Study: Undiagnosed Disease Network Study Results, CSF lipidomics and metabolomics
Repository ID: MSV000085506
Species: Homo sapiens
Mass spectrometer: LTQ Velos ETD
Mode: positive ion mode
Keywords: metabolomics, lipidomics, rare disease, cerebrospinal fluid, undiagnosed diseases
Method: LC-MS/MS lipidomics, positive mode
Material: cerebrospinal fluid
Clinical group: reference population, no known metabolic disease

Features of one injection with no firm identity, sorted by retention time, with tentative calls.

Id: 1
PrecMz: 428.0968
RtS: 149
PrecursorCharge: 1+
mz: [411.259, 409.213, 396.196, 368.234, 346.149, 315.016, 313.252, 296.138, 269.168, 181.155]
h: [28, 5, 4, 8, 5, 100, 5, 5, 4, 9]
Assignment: Best ion formula, uncertain: C21H23BrN3O2+. This scan alone may not settle the call.

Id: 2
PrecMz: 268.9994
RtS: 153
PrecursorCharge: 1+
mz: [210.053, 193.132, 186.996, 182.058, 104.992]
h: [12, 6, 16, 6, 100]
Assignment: Reads as salt cluster ion (C6H9O6Na4+). This scan alone may not settle the call.

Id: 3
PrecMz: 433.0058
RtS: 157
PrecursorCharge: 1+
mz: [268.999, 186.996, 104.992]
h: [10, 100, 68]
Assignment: Reads as salt cluster ion (C10H15O10Na6+).

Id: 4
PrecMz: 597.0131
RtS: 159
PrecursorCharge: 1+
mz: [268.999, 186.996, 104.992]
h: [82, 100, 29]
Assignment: Reads as salt cluster ion (C14H21O14Na8+).

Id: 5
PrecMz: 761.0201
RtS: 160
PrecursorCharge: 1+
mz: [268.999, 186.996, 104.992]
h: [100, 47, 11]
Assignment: Reads as salt cluster ion (C18H27O18Na10+).

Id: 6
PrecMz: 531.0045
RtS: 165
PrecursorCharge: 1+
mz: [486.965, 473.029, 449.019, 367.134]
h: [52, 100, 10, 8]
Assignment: Reads as inorganic or metal-containing ion. This scan alone may not settle the call.

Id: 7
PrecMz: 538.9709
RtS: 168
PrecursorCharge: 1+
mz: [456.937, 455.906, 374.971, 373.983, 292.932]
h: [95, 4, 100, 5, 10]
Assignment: Reads as inorganic or metal-containing ion. This scan alone may not settle the call.

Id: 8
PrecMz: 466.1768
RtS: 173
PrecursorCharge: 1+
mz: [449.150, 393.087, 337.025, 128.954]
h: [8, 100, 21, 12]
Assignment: Ranked ion formulas (unconfirmed): C28H24N3O4+ (67% of fragment height). If C28H24N3O4+: assigned ions: 449.150 C28H21N2O4+, 393.087 C24H13N2O4+. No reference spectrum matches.

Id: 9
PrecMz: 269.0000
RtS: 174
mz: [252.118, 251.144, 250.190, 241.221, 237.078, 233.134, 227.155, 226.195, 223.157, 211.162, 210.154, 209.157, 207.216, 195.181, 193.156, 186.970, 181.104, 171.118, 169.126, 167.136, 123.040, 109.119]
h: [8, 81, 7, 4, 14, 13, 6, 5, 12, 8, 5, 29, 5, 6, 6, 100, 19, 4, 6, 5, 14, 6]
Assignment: Reads as salt cluster ion (C6H9O6Na4+). This scan alone may not settle the call.

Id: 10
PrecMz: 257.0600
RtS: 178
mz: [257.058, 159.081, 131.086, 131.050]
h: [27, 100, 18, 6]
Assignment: Best ion formula, uncertain: C11H14O5P+.
Peak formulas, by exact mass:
131.050 C9H7O+
131.086 C10H11+
159.081 C11H11O+
257.058 precursor

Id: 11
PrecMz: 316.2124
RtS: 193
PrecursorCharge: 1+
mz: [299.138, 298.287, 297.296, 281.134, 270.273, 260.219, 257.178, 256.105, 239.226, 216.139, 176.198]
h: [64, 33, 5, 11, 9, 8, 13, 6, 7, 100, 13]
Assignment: Best ion formula, uncertain: C16H30NO5+.

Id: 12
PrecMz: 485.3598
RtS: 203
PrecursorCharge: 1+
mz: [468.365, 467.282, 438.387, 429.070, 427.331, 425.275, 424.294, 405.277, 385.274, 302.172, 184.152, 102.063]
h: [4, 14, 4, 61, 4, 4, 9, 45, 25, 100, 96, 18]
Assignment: Composition C26H49N2O6+; not identified further. This scan alone may not settle the call.

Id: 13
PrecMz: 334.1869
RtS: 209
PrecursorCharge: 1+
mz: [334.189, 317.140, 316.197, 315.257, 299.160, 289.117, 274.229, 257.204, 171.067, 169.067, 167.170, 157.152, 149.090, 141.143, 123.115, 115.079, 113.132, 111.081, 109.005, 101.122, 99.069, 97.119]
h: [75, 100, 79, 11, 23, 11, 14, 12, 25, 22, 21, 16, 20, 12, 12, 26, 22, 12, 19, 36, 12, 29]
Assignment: By mass alone: 171.067 C9H7N4+, 113.132 C8H17+, 111.081 C7H11O+. No formula scored well. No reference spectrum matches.

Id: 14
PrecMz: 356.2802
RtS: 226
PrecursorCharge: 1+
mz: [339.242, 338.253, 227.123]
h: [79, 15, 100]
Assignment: Best ion formula, uncertain: C20H38NO4+. Some main peaks are unassigned, so the spectrum may be mixed.

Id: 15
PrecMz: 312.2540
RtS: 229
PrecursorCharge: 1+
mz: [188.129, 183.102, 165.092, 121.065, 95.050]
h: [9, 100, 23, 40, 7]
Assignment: Tentatively NP-40, CC(C)(C)CC(C)(C)c1ccc(OCCOCCO)cc1 or a related isomer (C18H30O3, [M+NH4]+).
Peak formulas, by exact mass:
95.050 C6H7O+
121.065 C8H9O+
165.092 C10H13O2+
183.102 C10H15O3+
188.129 C9H18NO3+
Possible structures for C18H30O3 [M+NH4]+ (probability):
NP-40, CC(C)(C)CC(C)(C)c1ccc(OCCOCCO)cc1 0.44
not listed 0.56

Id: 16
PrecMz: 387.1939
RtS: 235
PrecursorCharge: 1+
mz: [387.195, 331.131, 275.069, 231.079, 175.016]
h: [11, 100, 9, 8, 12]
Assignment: Losses from the precursor: C4H8 to 331.131. Ranked ion formulas (unconfirmed): C19H32O6P+ (100% of fragment height). If C19H32O6P+: peaks explained: 331.131 C15H24O6P+, 275.069 C11H16O6P+, 231.079 C10H16O4P+, 175.016 C6H8O4P+. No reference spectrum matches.

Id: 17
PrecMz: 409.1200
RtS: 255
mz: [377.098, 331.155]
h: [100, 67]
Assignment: Reads as metal adduct ion. This scan alone may not settle the call.

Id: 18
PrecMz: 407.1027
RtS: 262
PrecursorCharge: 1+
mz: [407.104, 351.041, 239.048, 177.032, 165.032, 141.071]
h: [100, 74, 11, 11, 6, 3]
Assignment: Best ion formula, uncertain: C16H25O8P2+.
Peak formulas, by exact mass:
141.071 C11H9+
165.032 C5H10O4P+
177.032 C6H10O4P+
239.048 C11H12O4P+
351.041 C12H17O8P2+
407.104 precursor
Possible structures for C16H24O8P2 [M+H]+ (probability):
COP1(=O)OCC2(CO1)COP(=O)(Oc1ccc(C(C)(C)C)cc1)OC2 (in silico) 0.14
not listed 0.86

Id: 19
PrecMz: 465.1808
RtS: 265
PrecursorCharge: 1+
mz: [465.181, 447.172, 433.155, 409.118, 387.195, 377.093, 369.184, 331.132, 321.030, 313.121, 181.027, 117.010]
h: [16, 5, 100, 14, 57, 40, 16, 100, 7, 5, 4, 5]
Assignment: Losses from the precursor: CH4O to 433.155, C4H8 to 409.118. Ranked ion formulas (unconfirmed): C20H35O8P2+ (98% of fragment height). If right, neutral C20H34O8P2, [M+H]+. If C20H35O8P2+: assigned ions: 447.172 C20H33O7P2+, 433.155 C19H31O7P2+, 409.118 C16H27O8P2+, 377.093 C15H23O7P2+, 369.184 C19H30O5P+, 321.030 C11H15O7P2+, 313.121 C15H22O5P+, 181.027 C5H10O5P+. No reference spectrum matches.

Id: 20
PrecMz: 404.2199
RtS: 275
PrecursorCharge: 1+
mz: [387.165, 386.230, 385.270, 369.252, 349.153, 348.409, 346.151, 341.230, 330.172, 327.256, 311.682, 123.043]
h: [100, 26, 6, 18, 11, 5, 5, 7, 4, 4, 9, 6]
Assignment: Best ion formula, uncertain: C22H26N7O+. This scan alone may not settle the call. Some main peaks are unassigned, so the spectrum may be mixed.

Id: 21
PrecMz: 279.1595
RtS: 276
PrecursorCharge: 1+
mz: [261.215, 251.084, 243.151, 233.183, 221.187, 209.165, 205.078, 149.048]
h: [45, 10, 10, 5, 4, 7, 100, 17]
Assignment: Composition C16H23O4+; not identified further. This scan alone may not settle the call. Some main peaks are unassigned, so the spectrum may be mixed.

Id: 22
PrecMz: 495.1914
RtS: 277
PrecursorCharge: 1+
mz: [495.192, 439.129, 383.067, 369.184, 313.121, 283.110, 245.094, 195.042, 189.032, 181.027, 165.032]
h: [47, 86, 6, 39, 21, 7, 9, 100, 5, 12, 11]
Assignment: Losses from the precursor: C4H8 to 439.129. Ranked ion formulas (unconfirmed): C21H37O9P2+ (98% of fragment height). If right, neutral C21H36O9P2, [M+H]+. If C21H37O9P2+: fragment formulas: 439.129 C17H29O9P2+, 383.067 C13H21O9P2+, 369.184 C19H30O5P+, 313.121 C15H22O5P+, 283.110 C14H20O4P+, 245.094 C11H18O4P+, 195.042 C6H12O5P+, 189.032 C7H10O4P+, 181.027 C5H10O5P+, 165.032 C5H10O4P+. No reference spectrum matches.
